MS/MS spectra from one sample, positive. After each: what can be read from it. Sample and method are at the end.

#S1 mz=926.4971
{"masses": [70.064, 169.133, 197.128, 217.134, 245.116, 294.181, 342.181, 355.161, 356.147, 358.212, 413.255, 427.270, 441.249, 455.265, 456.268, 472.291, 486.271, 526.338, 554.334, 555.333, 583.324, 584.327, 654.397, 682.392, 683.396, 827.430, 828.434, 926.499], "heights": [7, 14, 21, 3, 15, 6, 12, 7, 4, 6, 5, 5, 8, 19, 5, 4, 9, 5, 11, 7, 29, 9, 6, 15, 6, 10, 4, 100], "label": ["C4H8N+", "C9H17N2O+", "C10H17N2O2+", "C13H17N2O+", "", "", "", "", "", "", "", "", "", "", "", "", "", "", "", "", "", "", "", "", "", "C40H59N8O11+ (C5H9NO lost)", "", "C45H68N9O12+ precursor"]}
ID: Ion formula probably C45H68N9O12+. Confidence 0.70. It comes off at 5.6 min.
Candidates for C45H67N9O12 [M+H]+, with the chance of each: CCC(C)C(NC(=O)C(Cc1ccccc1)NC(=O)C1CCCN1C(=O)C1CCCN1C(=O)C(N)C(C)C)C(=O)NC(CCC(N)=O)C(=O)N1CCCC1C(=O)NC(CCC(=O)O)C(=O)O, p=0.11 | CC(C)CC(NC(=O)C(Cc1ccccc1)NC(=O)C1CCCN1C(=O)C1CCCN1C(=O)C(N)C(C)C)C(=O)NC(CCC(N)=O)C(=O)N1CCCC1C(=O)NC(CCC(=O)O)C(=O)O (in silico), p=0.03 | none of these, p=0.86

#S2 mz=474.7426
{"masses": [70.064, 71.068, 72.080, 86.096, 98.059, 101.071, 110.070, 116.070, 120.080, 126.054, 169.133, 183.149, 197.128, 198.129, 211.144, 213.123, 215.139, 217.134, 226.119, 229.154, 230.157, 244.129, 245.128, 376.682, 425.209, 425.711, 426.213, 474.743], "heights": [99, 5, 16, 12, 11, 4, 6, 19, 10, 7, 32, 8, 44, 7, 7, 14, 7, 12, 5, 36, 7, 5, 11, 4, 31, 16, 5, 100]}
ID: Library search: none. Formula: undetermined. Low-mass fragments fit 116.070 C5H10NO2+, 86.096 C5H12N+, 72.080 C4H10N+, 70.064 C4H8N+. It comes off at 5.6 min.

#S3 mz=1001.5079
{"masses": [120.080, 155.081, 183.149, 230.114, 231.117, 233.129, 245.129, 252.134, 261.123, 337.223, 338.226, 365.218, 366.221, 408.191, 440.251, 484.293, 505.245, 512.287, 528.282, 562.265, 577.299, 594.326, 595.328, 741.394, 744.409, 772.404, 773.405, 1001.510], "heights": [3, 3, 4, 23, 3, 7, 4, 6, 8, 33, 6, 42, 8, 6, 4, 3, 5, 5, 3, 3, 4, 33, 10, 3, 5, 7, 3, 100], "label": ["", "C7H11N2O2+", "", "", "", "C13H17N2O2+", "C14H17N2O2+", "C12H18N3O3+", "C14H17N2O3+", "", "", "", "", "", "", "", "", "", "", "", "", "", "", "", "", "", "", "C50H69N10O12+ precursor"]}
ID: [M+H]+ of C50H68N10O12; a weak lead is CCC(C)C(NC(=O)C1CCCN1C(=O)CNC(=O)C1CCCN1C(=O)C(Cc1ccccc1)NC(=O)C1CCCN1C(=O)C(N)Cc1ccc(O)cc1)C(=O)N1CCCC1C(=O)NC(CC(N)=O)C(=O)O or something close to it. Likely class: Carboxylic acids and derivatives. Confidence 0.51. It comes off at 5.6 min.
Candidates for C50H68N10O12 [M+H]+, with the chance of each: CCC(C)C(NC(=O)C1CCCN1C(=O)CNC(=O)C1CCCN1C(=O)C(Cc1ccccc1)NC(=O)C1CCCN1C(=O)C(N)Cc1ccc(O)cc1)C(=O)N1CCCC1C(=O)NC(CC(N)=O)C(=O)O, p=0.38 | none of these, p=0.62

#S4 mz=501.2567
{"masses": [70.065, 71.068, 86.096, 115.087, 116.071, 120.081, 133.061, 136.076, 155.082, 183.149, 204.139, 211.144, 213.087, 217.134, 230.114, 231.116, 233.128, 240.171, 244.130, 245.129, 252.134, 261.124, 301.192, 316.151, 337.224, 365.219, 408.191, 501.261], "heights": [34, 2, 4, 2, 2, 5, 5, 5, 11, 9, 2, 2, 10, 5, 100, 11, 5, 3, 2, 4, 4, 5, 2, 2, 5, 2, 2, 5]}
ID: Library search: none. Formula: undetermined. Low-mass fragments fit 70.065 C4H8N+. It comes off at 5.6 min.

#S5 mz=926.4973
{"masses": [70.064, 169.134, 197.128, 217.133, 245.117, 294.181, 342.181, 355.161, 356.148, 358.213, 413.255, 427.270, 441.249, 455.265, 456.269, 472.293, 486.271, 526.339, 554.334, 555.334, 583.324, 584.327, 654.398, 682.393, 683.396, 827.430, 828.434, 926.499], "heights": [7, 16, 22, 4, 16, 7, 12, 8, 4, 6, 5, 5, 9, 17, 5, 4, 8, 5, 10, 6, 26, 9, 5, 14, 6, 9, 4, 100], "label": ["C4H8N+", "C9H17N2O+", "C10H17N2O2+", "C13H17N2O+", "C15H17O3+", "C15H24N3O3+", "", "", "", "", "", "", "", "", "", "", "", "", "", "", "", "", "", "", "", "C40H59N8O11+ (C5H9NO lost)", "", "C45H68N9O12+ precursor"]}
ID: Ion formula probably C45H68N9O12+. Confidence 0.70. It comes off at 5.7 min.
Candidates for C45H67N9O12 [M+H]+, with the chance of each: CCC(C)C(NC(=O)C(Cc1ccccc1)NC(=O)C1CCCN1C(=O)C1CCCN1C(=O)C(N)C(C)C)C(=O)NC(CCC(N)=O)C(=O)N1CCCC1C(=O)NC(CCC(=O)O)C(=O)O, p=0.11 | CC(C)CC(NC(=O)C(Cc1ccccc1)NC(=O)C1CCCN1C(=O)C1CCCN1C(=O)C(N)C(C)C)C(=O)NC(CCC(N)=O)C(=O)N1CCCC1C(=O)NC(CCC(=O)O)C(=O)O (in silico), p=0.03 | none of these, p=0.86

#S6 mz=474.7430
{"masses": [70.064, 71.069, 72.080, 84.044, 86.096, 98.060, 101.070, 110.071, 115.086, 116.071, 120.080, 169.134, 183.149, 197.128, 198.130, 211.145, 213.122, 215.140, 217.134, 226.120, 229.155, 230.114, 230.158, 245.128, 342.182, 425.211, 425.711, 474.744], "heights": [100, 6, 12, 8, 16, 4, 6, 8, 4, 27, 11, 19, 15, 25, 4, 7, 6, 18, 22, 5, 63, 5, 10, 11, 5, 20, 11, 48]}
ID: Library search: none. Formula: undetermined. Low-mass fragments fit 116.071 C5H10NO2+, 101.070 C4H9N2O+, 86.096 C5H12N+, 84.044 C4H6NO+, 72.080 C4H10N+, 70.064 C4H8N+. It comes off at 5.7 min.

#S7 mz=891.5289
{"masses": [70.065, 101.071, 183.149, 211.145, 226.119, 229.155, 230.158, 243.109, 321.193, 326.208, 327.211, 339.203, 340.162, 341.166, 356.194, 408.226, 425.252, 426.255, 436.220, 453.246, 454.249, 521.310, 538.336, 539.339, 549.303, 566.331, 567.334, 891.530], "heights": [5, 4, 6, 9, 14, 25, 3, 6, 3, 76, 14, 7, 26, 5, 3, 4, 13, 3, 5, 57, 14, 4, 21, 6, 3, 19, 6, 100], "label": ["C4H8N+", "C4H9N2O+", "", "", "C10H16N3O3+", "C11H21N2O3+", "", "", "", "", "", "", "", "", "", "", "", "", "", "", "", "", "", "", "", "", "", "C42H71N10O11+ precursor"]}
ID: [M+H]+ of C42H70N10O11; a weak lead is CCC(C)C(NC(=O)C(CC(N)=O)NC(=O)C(CCC(N)=O)NC(=O)C1CCCN1C(=O)C(N)CC(C)C)C(=O)N1CCCC1C(=O)N1CCCC1C(=O)NC(CC(C)C)C(=O)O or something close to it. Confidence 0.52. It comes off at 5.7 min.
Candidates for C42H70N10O11 [M+H]+, with the chance of each: CCC(C)C(NC(=O)C(CC(N)=O)NC(=O)C(CCC(N)=O)NC(=O)C1CCCN1C(=O)C(N)CC(C)C)C(=O)N1CCCC1C(=O)N1CCCC1C(=O)NC(CC(C)C)C(=O)O, p=0.14 | none of these, p=0.86

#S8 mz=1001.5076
{"masses": [155.082, 183.149, 230.114, 233.129, 245.129, 252.135, 261.124, 337.224, 338.227, 365.219, 366.222, 408.193, 440.251, 484.293, 505.245, 512.288, 528.283, 562.267, 577.300, 594.326, 595.329, 609.341, 741.396, 744.410, 745.414, 772.405, 773.409, 1001.511], "heights": [3, 4, 20, 5, 3, 5, 7, 28, 5, 37, 7, 4, 3, 4, 4, 5, 4, 4, 5, 40, 12, 3, 4, 6, 3, 8, 4, 100], "label": ["C7H11N2O2+", "", "", "C13H17N2O2+", "C14H17N2O2+", "C12H18N3O3+", "C14H17N2O3+", "", "", "", "", "", "", "", "", "", "", "", "", "", "", "", "", "", "", "", "", "C50H69N10O12+ precursor"]}
ID: [M+H]+ of C50H68N10O12; a weak lead is CCC(C)C(NC(=O)C1CCCN1C(=O)CNC(=O)C1CCCN1C(=O)C(Cc1ccccc1)NC(=O)C1CCCN1C(=O)C(N)Cc1ccc(O)cc1)C(=O)N1CCCC1C(=O)NC(CC(N)=O)C(=O)O or something close to it. Likely class: Carboxylic acids and derivatives. Confidence 0.51. It comes off at 5.7 min.
Candidates for C50H68N10O12 [M+H]+, with the chance of each: CCC(C)C(NC(=O)C1CCCN1C(=O)CNC(=O)C1CCCN1C(=O)C(Cc1ccccc1)NC(=O)C1CCCN1C(=O)C(N)Cc1ccc(O)cc1)C(=O)N1CCCC1C(=O)NC(CC(N)=O)C(=O)O, p=0.38 | none of these, p=0.62

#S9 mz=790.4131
{"masses": [70.064, 120.081, 127.087, 136.076, 155.081, 183.149, 217.134, 229.155, 230.158, 233.129, 234.132, 245.129, 252.134, 261.124, 262.127, 270.145, 286.177, 287.180, 302.150, 337.224, 365.220, 383.229, 384.232, 390.182, 399.203, 408.193, 530.298, 790.414], "heights": [18, 19, 5, 15, 18, 4, 10, 81, 9, 25, 3, 11, 4, 26, 4, 4, 35, 5, 2, 7, 2, 51, 11, 6, 2, 6, 4, 100], "label": ["C4H8N+", "", "C6H11N2O+", "C8H10NO+", "C7H11N2O2+", "", "C13H17N2O+", "C11H21N2O3+", "", "C13H17N2O2+", "", "C14H17N2O2+", "C12H18N3O3+", "C14H17N2O3+", "", "", "", "", "", "", "", "", "", "", "", "", "", "C41H56N7O9+ precursor"]}
ID: [M+H]+ of C41H55N7O9; probably CCC(C)C(NC(=O)C1CCCN1C(=O)CNC(=O)C1CCCN1C(=O)C(Cc1ccccc1)NC(=O)C1CCCN1C(=O)C(N)Cc1ccc(O)cc1)C(=O)O or a near isomer. Confidence 0.73. It comes off at 5.7 min.
Candidates for C41H55N7O9 [M+H]+, with the chance of each: CCC(C)C(NC(=O)C1CCCN1C(=O)CNC(=O)C1CCCN1C(=O)C(Cc1ccccc1)NC(=O)C1CCCN1C(=O)C(N)Cc1ccc(O)cc1)C(=O)O, p=0.73 | none of these, p=0.27

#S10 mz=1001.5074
{"masses": [155.081, 183.149, 230.113, 233.128, 245.128, 252.135, 261.123, 337.223, 338.226, 365.218, 366.221, 408.192, 440.250, 484.292, 505.244, 512.287, 528.282, 562.265, 577.299, 594.325, 595.328, 609.340, 741.394, 744.409, 745.412, 772.404, 773.407, 1001.511], "heights": [3, 5, 24, 7, 4, 6, 9, 32, 6, 41, 8, 5, 4, 4, 5, 6, 5, 5, 6, 53, 17, 4, 6, 9, 4, 12, 5, 100], "label": ["C7H11N2O2+", "", "", "C13H17N2O2+", "C14H17N2O2+", "C12H18N3O3+", "C14H17N2O3+", "", "", "", "", "", "", "", "", "", "", "", "", "", "", "", "", "", "", "", "", "C50H69N10O12+ precursor"]}
ID: [M+H]+ of C50H68N10O12; a weak lead is CCC(C)C(NC(=O)C1CCCN1C(=O)CNC(=O)C1CCCN1C(=O)C(Cc1ccccc1)NC(=O)C1CCCN1C(=O)C(N)Cc1ccc(O)cc1)C(=O)N1CCCC1C(=O)NC(CC(N)=O)C(=O)O or something close to it. Likely class: Carboxylic acids and derivatives. Confidence 0.51. It comes off at 5.7 min.
Candidates for C50H68N10O12 [M+H]+, with the chance of each: CCC(C)C(NC(=O)C1CCCN1C(=O)CNC(=O)C1CCCN1C(=O)C(Cc1ccccc1)NC(=O)C1CCCN1C(=O)C(N)Cc1ccc(O)cc1)C(=O)N1CCCC1C(=O)NC(CC(N)=O)C(=O)O, p=0.38 | none of these, p=0.62

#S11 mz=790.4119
{"masses": [70.064, 120.080, 127.086, 136.075, 155.081, 183.149, 217.134, 229.154, 230.158, 233.128, 234.132, 245.129, 252.134, 261.123, 262.127, 270.145, 286.177, 287.180, 337.224, 365.220, 383.229, 384.232, 390.180, 399.202, 408.194, 505.244, 530.298, 790.412], "heights": [20, 16, 4, 15, 20, 3, 10, 85, 11, 23, 4, 11, 4, 25, 4, 5, 35, 5, 7, 2, 53, 11, 5, 3, 5, 2, 4, 100], "label": ["C4H8N+", "", "C6H11N2O+", "C8H10NO+", "C7H11N2O2+", "", "C13H17N2O+", "C11H21N2O3+", "", "C13H17N2O2+", "", "C14H17N2O2+", "C12H18N3O3+", "C14H17N2O3+", "", "", "", "", "", "", "", "", "", "", "", "", "", "C41H56N7O9+ precursor"]}
ID: [M+H]+ of C41H55N7O9; probably CCC(C)C(NC(=O)C1CCCN1C(=O)CNC(=O)C1CCCN1C(=O)C(Cc1ccccc1)NC(=O)C1CCCN1C(=O)C(N)Cc1ccc(O)cc1)C(=O)O or a near isomer. Confidence 0.73. It comes off at 5.7 min.
Candidates for C41H55N7O9 [M+H]+, with the chance of each: CCC(C)C(NC(=O)C1CCCN1C(=O)CNC(=O)C1CCCN1C(=O)C(Cc1ccccc1)NC(=O)C1CCCN1C(=O)C(N)Cc1ccc(O)cc1)C(=O)O, p=0.73 | none of these, p=0.27

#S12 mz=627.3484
{"masses": [70.064, 86.096, 120.080, 127.086, 155.081, 156.085, 183.149, 211.145, 217.133, 218.137, 229.155, 230.158, 231.167, 240.171, 245.128, 246.131, 252.134, 268.165, 269.153, 270.144, 286.176, 287.178, 302.150, 328.222, 337.223, 383.229, 384.232, 627.350], "heights": [30, 3, 7, 17, 46, 4, 15, 4, 29, 4, 100, 12, 2, 4, 13, 2, 5, 3, 2, 5, 38, 6, 3, 4, 5, 26, 6, 96], "label": ["C4H8N+", "", "", "C6H11N2O+", "C7H11N2O2+", "", "", "", "C13H17N2O+", "", "C11H21N2O3+", "", "", "", "C14H17N2O2+", "", "C12H18N3O3+", "", "", "C12H20N3O4+", "C13H24N3O4+", "", "", "C16H30N3O4+", "", "C18H31N4O5+", "", "C32H47N6O7+ precursor"]}
ID: [M+H]+ of C32H46N6O7; probably Isoleucine, L-prolyl-phenylalanyl-prolylglycyl-prolyl-, CCC(C)C(NC(=O)C1CCCN1C(=O)CNC(=O)C1CCCN1C(=O)C(Cc1ccccc1)NC(=O)C1CCCN1)C(=O)O or a near isomer. Likely class: Polypeptides. Confidence 0.70. It comes off at 5.7 min.
Candidates for C32H46N6O7 [M+H]+, with the chance of each: Isoleucine, L-prolyl-phenylalanyl-prolylglycyl-prolyl-, CCC(C)C(NC(=O)C1CCCN1C(=O)CNC(=O)C1CCCN1C(=O)C(Cc1ccccc1)NC(=O)C1CCCN1)C(=O)O, p=0.70 | CC(C)CC(NC(=O)C1CCCN1C(=O)CNC(=O)C1CCCN1C(=O)C(Cc1ccccc1)NC(=O)C1CCCN1)C(=O)O (in silico), p=0.03 | none of these, p=0.27

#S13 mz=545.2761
{"masses": [70.064, 84.080, 86.096, 104.053, 110.071, 116.070, 120.081, 127.086, 129.103, 147.113, 155.081, 183.150, 201.105, 211.144, 212.102, 217.134, 226.154, 229.103, 229.154, 243.136, 244.130, 244.166, 245.130, 317.145, 337.223, 340.186, 342.185, 545.278], "heights": [37, 3, 9, 21, 7, 5, 6, 5, 5, 6, 7, 19, 5, 12, 7, 12, 4, 3, 5, 7, 3, 35, 9, 11, 4, 11, 5, 100], "label": ["C4H8N+", "C5H10N+", "C5H12N+", "", "C5H8N3+", "C5H10NO2+", "", "C6H11N2O+", "C6H13N2O+", "C6H15N2O2+", "C7H11N2O2+", "", "C12H18K+", "", "C9H14N3O3+", "", "C11H20N3O2+", "C18H13+", "C11H21N2O3+", "", "", "C11H22N3O3+", "", "", "", "", "", "C26H42KN4O6+ precursor"]}
ID: Ion formula probably C26H42KN4O6+. This ion alone may not settle the call. Confidence 0.64. It comes off at 5.7 min.

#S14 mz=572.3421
{"masses": [70.064, 71.067, 72.080, 86.096, 98.059, 116.070, 120.080, 126.055, 167.117, 169.133, 183.149, 195.113, 197.129, 198.131, 217.133, 218.136, 245.128, 246.132, 263.139, 279.170, 280.173, 342.181, 360.192, 376.222, 377.226, 473.276, 474.279, 572.344], "heights": [46, 2, 6, 3, 11, 3, 18, 12, 3, 22, 2, 6, 22, 2, 29, 5, 21, 3, 4, 16, 3, 4, 5, 23, 3, 22, 6, 100], "label": ["C4H8N+", "", "C4H10N+", "C5H12N+", "C5H8NO+", "C5H10NO2+", "", "C6H8NO2+", "C9H15N2O+", "C9H17N2O+", "", "C10H15N2O2+", "C10H17N2O2+", "", "C13H17N2O+", "", "C14H17N2O2+", "", "C14H19N2O3+", "C15H23N2O3+", "", "C19H24N3O3+", "C19H26N3O4+", "C20H30N3O4+ (C10H16N2O2 lost)", "", "C25H37N4O5+ (C5H9NO lost)", "", "C30H46N5O6+ precursor"]}
ID: [M+H]+ of C30H45N5O6; a weak lead is CC(C)CC(NC(=O)C(Cc1ccccc1)NC(=O)C1CCCN1C(=O)C1CCCN1C(=O)C(N)C(C)C)C(=O)O or something close to it. Likely class: Polypeptides. Confidence 0.62. It comes off at 5.7 min.
Candidates for C30H45N5O6 [M+H]+, with the chance of each: CC(C)CC(NC(=O)C(Cc1ccccc1)NC(=O)C1CCCN1C(=O)C1CCCN1C(=O)C(N)C(C)C)C(=O)O, p=0.62 | none of these, p=0.38

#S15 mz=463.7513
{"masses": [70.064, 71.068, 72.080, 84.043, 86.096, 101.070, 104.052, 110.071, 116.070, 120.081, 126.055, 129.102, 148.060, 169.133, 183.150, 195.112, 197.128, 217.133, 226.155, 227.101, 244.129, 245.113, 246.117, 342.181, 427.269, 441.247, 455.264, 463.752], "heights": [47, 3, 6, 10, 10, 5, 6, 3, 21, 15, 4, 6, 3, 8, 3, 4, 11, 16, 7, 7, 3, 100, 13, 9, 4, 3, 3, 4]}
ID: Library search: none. Formula: undetermined. Low-mass fragments fit 116.070 C5H10NO2+, 101.070 C4H9N2O+, 86.096 C5H12N+, 72.080 C4H10N+, 70.064 C4H8N+. It comes off at 5.7 min.

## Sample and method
Species: Burkholderia
Instrument: impact
Preparation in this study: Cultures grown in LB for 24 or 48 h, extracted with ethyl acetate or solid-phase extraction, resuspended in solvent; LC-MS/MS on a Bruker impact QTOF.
Time: 48 h
Extract: solid-phase extraction
Strain: Burkholderia multivorans ATCC 17616
Medium: LB
Dataset: Burkholderia trimethoprim LB
